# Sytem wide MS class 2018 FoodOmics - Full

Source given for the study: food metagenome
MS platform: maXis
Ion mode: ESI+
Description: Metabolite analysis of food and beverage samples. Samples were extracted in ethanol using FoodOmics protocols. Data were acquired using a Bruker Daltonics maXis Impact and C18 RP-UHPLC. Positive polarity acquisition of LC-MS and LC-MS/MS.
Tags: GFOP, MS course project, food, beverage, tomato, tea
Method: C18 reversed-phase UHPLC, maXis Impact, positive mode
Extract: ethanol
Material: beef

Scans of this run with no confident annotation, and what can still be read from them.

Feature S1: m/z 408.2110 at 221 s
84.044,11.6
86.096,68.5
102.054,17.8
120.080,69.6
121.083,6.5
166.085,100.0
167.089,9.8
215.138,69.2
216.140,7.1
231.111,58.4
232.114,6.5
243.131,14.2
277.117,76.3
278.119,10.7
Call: C20H30N3O6+; most likely C20H29N3O6 as [M+H]+. No structure assigned.
Peaks:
- 84.044 C4H6NO+
- 86.096 C5H12N+
- 102.054 C4H8NO2+
- 120.080 C8H10N+
- 166.085 C9H12NO2+
- 215.138 C10H19N2O3+ (C10H11NO3 lost)
- 231.111 C13H15N2O2+ (C7H15NO4 lost)
- 243.131 C11H19N2O4+ (C9H11NO2 lost)
- 277.117 C14H17N2O4+ (C6H13NO2 lost)
Structure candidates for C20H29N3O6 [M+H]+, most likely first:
- Ile-Glu-Phe, CCC(C)C(N)C(=O)NC(CCC(=O)O)C(=O)NC(Cc1ccccc1)C(=O)O: 17%
- Leu-Glu-Phe, CC(C)CC(N)C(=O)NC(CCC(=O)O)C(=O)NC(Cc1ccccc1)C(=O)O: 13%
- not listed: 70%

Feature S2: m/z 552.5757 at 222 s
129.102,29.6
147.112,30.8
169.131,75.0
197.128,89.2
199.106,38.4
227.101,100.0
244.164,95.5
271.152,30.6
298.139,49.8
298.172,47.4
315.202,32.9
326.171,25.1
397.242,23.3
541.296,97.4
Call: By mass alone: 147.112 C6H15N2O2+. Formula: undetermined. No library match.

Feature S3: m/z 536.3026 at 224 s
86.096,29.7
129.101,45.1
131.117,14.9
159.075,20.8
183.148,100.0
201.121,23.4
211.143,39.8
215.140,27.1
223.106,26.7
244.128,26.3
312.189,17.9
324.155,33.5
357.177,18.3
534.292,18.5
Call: By mass alone: 86.096 C5H12N+. Formula: undetermined. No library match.

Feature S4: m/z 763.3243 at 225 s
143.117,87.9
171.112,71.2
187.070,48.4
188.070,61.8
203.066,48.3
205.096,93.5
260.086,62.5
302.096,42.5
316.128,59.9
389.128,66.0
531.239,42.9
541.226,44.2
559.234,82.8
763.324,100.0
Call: Ion formula probably C33H47N8O13+.
Peaks:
- 143.117 C7H15N2O+
- 171.112 C8H15N2O2+
- 187.070 C7H11N2O4+
- 188.070 C11H10NO2+
- 205.096 C11H13N2O2+
- 763.324 precursor

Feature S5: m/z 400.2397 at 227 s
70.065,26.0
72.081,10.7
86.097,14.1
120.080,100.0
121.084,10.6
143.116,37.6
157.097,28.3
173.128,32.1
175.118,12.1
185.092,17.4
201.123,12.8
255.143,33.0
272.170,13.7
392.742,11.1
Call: Ion formula probably C19H34N3O6+. This scan alone may not settle the call.
Peaks:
- 70.065 C4H8N+
- 72.081 C4H10N+
- 86.097 C5H12N+
- 120.080 C8H10N+
- 143.116 C7H15N2O+
- 157.097 C7H13N2O2+
- 173.128 C8H17N2O2+
- 185.092 C8H13N2O3+
- 201.123 C9H17N2O3+ (C10H17NO3 lost)
Structure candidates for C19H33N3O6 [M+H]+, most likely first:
- CCCCCCCC(=O)NCCc1cncn1C1OC(CO)C(O)C(O)C1O (in silico): 10%
- not listed: 90%

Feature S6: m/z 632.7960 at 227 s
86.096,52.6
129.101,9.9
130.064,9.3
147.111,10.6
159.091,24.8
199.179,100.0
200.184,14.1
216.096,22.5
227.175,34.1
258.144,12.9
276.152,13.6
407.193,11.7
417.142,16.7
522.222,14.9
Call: By mass alone: 159.091 C10H11N2+, 147.111 C6H15N2O2+, 86.096 C5H12N+. Formula: undetermined. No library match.

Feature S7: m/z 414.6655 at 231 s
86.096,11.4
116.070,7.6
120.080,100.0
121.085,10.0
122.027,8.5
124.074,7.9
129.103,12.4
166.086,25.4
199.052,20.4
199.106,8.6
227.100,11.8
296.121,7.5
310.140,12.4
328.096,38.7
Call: By mass alone: 120.080 C8H10N+, 116.070 C5H10NO2+, 86.096 C5H12N+. Formula: undetermined. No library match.

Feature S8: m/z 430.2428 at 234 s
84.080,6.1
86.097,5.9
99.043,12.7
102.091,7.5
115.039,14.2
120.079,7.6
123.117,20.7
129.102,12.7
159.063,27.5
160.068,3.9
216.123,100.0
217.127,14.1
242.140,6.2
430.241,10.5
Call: Likely COC(=O)CCC(=O)OCCN1C(C)(C)CC(OC(=O)CCC(=O)OC)CC1(C)C (C21H35NO8, [M+H]+).
Peaks:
- 84.080 C5H10N+ tetrahydropyridinium (piperidine type)
- 86.097 C5H12N+
- 99.043 C5H7O2+
- 102.091 C5H12NO+
- 115.039 C5H7O3+
- 123.117 C9H15+
- 159.063 C7H11O4+
- 216.123 C10H18NO4+
- 430.241 precursor
Structure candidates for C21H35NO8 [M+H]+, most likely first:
- COC(=O)CCC(=O)OCCN1C(C)(C)CC(OC(=O)CCC(=O)OC)CC1(C)C: 77%
- not listed: 23%

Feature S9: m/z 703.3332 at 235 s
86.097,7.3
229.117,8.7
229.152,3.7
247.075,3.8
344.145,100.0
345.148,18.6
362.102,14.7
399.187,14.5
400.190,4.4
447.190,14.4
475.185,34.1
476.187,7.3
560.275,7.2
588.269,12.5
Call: C30H51N6O11S+; most likely C30H50N6O11S as [M+H]+. No structure assigned.
Peaks:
- 86.097 C5H12N+
- 475.185 C19H31N4O8S+
- 588.269 C25H42N5O9S+ (C5H9NO2 lost)

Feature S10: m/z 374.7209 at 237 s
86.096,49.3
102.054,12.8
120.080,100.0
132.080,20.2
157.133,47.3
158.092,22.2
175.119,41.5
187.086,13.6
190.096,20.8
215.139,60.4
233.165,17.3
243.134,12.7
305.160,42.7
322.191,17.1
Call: By mass alone: 132.080 C9H10N+, 120.080 C8H10N+, 102.054 C4H8NO2+, 86.096 C5H12N+. Formula: undetermined. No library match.

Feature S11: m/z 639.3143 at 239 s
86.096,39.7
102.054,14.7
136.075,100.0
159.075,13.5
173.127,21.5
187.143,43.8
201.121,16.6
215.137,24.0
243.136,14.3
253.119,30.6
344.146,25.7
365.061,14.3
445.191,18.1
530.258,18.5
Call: By mass alone: 102.054 C4H8NO2+, 86.096 C5H12N+. Formula: undetermined. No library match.

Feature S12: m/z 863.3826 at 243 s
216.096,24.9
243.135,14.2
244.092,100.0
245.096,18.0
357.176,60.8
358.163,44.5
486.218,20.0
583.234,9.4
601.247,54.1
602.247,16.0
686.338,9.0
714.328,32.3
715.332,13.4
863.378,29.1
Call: Ion formula probably C35H59N8O15S+.
Peaks:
- 216.096 C8H14N3O4+
- 863.378 precursor

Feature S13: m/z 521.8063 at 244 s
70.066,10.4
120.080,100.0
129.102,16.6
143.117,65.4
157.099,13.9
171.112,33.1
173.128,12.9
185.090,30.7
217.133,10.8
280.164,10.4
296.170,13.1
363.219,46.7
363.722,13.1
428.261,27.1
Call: By mass alone: 120.080 C8H10N+. Formula: undetermined. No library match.

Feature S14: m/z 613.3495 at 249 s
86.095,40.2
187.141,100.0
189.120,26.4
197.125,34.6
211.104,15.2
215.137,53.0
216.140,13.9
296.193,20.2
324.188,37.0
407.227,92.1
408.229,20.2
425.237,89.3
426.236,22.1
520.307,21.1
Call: C28H49N6O9+; most likely C28H48N6O9 as [M+H]+. No structure assigned.
Peaks:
- 86.095 C5H12N+
- 197.125 C8H15N5O+•
- 215.137 C10H19N2O3+
- 425.237 C20H33N4O6+ (C8H16N2O3 lost)
- 426.236 C19H32N5O6+ (C9H17NO3 lost)

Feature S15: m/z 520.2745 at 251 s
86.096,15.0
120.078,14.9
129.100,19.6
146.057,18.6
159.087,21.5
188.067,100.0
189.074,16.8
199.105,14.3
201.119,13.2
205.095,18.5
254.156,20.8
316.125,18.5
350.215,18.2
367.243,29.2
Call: By mass alone: 86.096 C5H12N+. Formula: undetermined. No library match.

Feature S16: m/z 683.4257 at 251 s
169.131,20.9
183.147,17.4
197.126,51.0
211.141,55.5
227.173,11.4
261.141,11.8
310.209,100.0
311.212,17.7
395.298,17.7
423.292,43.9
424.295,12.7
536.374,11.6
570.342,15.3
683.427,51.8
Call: C33H59N6O9+; most likely C33H58N6O9 as [M+H]+. No structure assigned. Class: Polypeptides.
Peaks:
- 197.126 C8H15N5O+•
- 211.141 C9H17N5O+•
- 536.374 C27H54NO9+ (C6H5N5 lost)
- 570.342 C31H46N4O6+•
- 683.427 precursor

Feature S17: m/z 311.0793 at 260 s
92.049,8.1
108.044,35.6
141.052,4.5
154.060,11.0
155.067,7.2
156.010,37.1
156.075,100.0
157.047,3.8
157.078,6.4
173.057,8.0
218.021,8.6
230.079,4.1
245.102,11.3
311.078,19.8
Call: Likely Sulfadimethoxine, COc1cc(NS(=O)(=O)c2ccc(N)cc2)nc(OC)n1 (C12H14N4O4S, [M+H]+).
Peaks:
- 92.049 C6H6N+
- 108.044 C6H6NO+
- 154.060 C6H8N3O2+ (C6H7NO2S lost)
- 156.010 C6H6NO2S+ (C6H9N3O2 lost)
- 156.075 C6H10N3O2+ (C6H5NO2S lost)
- 218.021 C6H8N3O4S+ (C6H7N lost)
- 245.102 C12H13N4O2+ (H2O2S lost)
- 311.078 precursor
Structure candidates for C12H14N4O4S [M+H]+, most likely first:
- Sulfadimethoxine, COc1cc(NS(=O)(=O)c2ccc(N)cc2)nc(OC)n1: 79%
- sulphamoprine, COc1cc(OC)nc(NS(=O)(=O)c2ccc(N)cc2)n1: 9%
- Sulfadoxine, COc1ncnc(NS(=O)(=O)c2ccc(N)cc2)c1OC: 5%
- not listed: 7%

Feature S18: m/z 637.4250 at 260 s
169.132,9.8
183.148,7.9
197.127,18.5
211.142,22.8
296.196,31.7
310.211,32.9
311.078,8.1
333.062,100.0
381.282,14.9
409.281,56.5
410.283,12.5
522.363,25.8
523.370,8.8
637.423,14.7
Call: C32H57N6O7+; most likely C32H56N6O7 as [M+H]+. No structure assigned.
Peaks:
- 169.132 C9H17N2O+
- 183.148 C10H19N2O+
- 197.127 C10H17N2O2+
- 211.142 C11H19N2O2+
- 296.196 C15H26N3O3+
- 310.211 C16H28N3O3+
- 409.281 C21H37N4O4+
- 522.363 C27H48N5O5+ (C5H9NO2 lost)
- 637.423 precursor

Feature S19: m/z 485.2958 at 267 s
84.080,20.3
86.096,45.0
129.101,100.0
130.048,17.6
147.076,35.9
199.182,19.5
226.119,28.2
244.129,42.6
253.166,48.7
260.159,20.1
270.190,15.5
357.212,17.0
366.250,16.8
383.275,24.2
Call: By mass alone: 86.096 C5H12N+, 84.080 C5H10N+. Formula: undetermined. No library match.

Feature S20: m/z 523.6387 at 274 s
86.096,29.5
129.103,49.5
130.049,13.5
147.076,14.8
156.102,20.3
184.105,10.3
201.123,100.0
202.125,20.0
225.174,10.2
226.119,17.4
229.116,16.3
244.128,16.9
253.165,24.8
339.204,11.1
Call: By mass alone: 156.102 C8H14NO2+, 130.049 C5H8NO3+, 86.096 C5H12N+. Formula: undetermined. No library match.

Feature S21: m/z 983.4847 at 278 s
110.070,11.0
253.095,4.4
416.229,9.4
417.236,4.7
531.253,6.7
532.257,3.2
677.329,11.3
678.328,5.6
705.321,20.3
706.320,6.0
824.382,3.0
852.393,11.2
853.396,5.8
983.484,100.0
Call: Formula: undetermined. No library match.

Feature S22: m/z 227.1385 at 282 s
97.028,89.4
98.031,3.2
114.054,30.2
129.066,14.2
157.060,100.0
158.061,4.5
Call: [M+H]+ of C11H18N2O3; best candidate, uncertain: pentobarbital, CCCC(C)C1(CC)C(=O)NC(=O)NC1=O.
Peaks:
- 97.028 C5H5O2+ (C6H14N2O lost)
- 114.054 C5H8NO2+ (C6H11NO lost)
- 129.066 C5H9N2O2+ (C6H10O lost)
- 157.060 C6H9N2O3+ (C5H10 lost)
Structure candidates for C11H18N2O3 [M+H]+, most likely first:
- pentobarbital, CCCC(C)C1(CC)C(=O)NC(=O)NC1=O: 58%
- 5-ethyl-5-pentan-3-yl-1,3-diazinane-2,4,6-trione, CCC(CC)C1(CC)C(=O)NC(=O)NC1=O: 6%
- Amobarbital, CCC1(CCC(C)C)C(=O)N=C(O)NC1=O: 6%
- 5-ethyl-1-pentan-2-yl-1,3-diazinane-2,4,6-trione, CCCC(C)N1C(=O)NC(=O)C(CC)C1=O: 5%
- not listed: 25%

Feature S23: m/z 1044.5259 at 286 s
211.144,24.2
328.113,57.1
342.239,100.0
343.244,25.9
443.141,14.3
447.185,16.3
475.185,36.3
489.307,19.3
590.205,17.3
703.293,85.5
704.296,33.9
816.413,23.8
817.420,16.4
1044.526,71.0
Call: Ion formula probably C49H74N9O16+.
Peaks:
- 211.144 C11H19N2O2+
- 1044.526 precursor

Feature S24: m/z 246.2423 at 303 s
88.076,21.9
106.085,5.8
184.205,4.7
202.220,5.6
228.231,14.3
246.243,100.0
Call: C14H32NO2+; most likely C14H31NO2 as [M+H]+. No structure assigned.
Peaks:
- 88.076 C4H10NO+ (C10H22O lost)
- 106.085 C4H12NO2+ (C10H20 lost)
- 184.205 C12H26N+ (C2H6O2 lost)
- 228.231 C14H30NO+ (H2O lost)
- 246.243 precursor
Structure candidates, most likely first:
- 2-[decyl(2-hydroxyethyl)amino]ethanol, CCCCCCCCCCN(CCO)CCO as [M+H]+: 27%
- Myristic acid, CCCCCCCCCCCCCC(=O)O as [M+NH4]+: 6%
- not listed: 67%

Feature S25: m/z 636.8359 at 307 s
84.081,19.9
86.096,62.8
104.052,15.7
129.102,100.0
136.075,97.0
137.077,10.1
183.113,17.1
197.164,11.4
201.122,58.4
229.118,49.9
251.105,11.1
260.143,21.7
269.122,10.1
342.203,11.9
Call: By mass alone: 86.096 C5H12N+, 84.081 C5H10N+. Formula: undetermined. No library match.

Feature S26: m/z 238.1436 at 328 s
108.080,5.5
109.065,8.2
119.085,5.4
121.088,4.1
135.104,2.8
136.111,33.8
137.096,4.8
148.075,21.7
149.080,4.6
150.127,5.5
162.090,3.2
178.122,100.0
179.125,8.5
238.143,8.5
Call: C13H20NO3+; most likely C13H19NO3 as [M+H]+. No structure assigned.
Peaks:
- 108.080 C7H10N+ (C6H10O3 lost)
- 109.065 C7H9O+ (C6H11NO2 lost)
- 119.085 C9H11+ (C4H9NO3 lost)
- 136.111 C9H14N+ (C4H6O3 lost)
- 137.096 C9H13O+ (C4H7NO2 lost)
- 148.075 C9H10NO+ (C4H10O2 lost)
- 150.127 C10H16N+ (C3H4O3 lost)
- 178.122 C11H16NO+ (C2H4O2 lost)
- 238.143 precursor

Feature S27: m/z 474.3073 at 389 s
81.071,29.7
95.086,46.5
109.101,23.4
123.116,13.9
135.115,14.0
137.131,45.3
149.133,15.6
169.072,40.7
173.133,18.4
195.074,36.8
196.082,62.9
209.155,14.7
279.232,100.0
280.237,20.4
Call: By mass alone: 173.133 C13H17+, 149.133 C11H17+, 137.131 C10H17+, 123.116 C9H15+, 109.101 C8H13+, 95.086 C7H11+. Formula: undetermined. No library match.

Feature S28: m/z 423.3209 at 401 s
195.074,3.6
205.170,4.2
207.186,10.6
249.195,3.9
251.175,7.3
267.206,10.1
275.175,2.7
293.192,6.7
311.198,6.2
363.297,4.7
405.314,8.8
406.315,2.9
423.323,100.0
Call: Ion formula probably C24H43N2O4+.
Peaks:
- 205.170 C13H21N2+
- 207.186 C13H23N2+
- 249.195 C15H25N2O+ (C9H18O3 lost)
- 251.175 C14H23N2O2+ (C10H20O2 lost)
- 267.206 C15H27N2O2+ (C9H16O2 lost)
- 363.297 C22H39N2O2+ (C2H4O2 lost)
- 423.323 precursor

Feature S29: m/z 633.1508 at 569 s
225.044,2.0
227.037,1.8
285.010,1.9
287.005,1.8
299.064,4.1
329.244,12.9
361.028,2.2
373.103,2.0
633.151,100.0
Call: Reads as siloxane background ion. This scan alone may not settle the call.
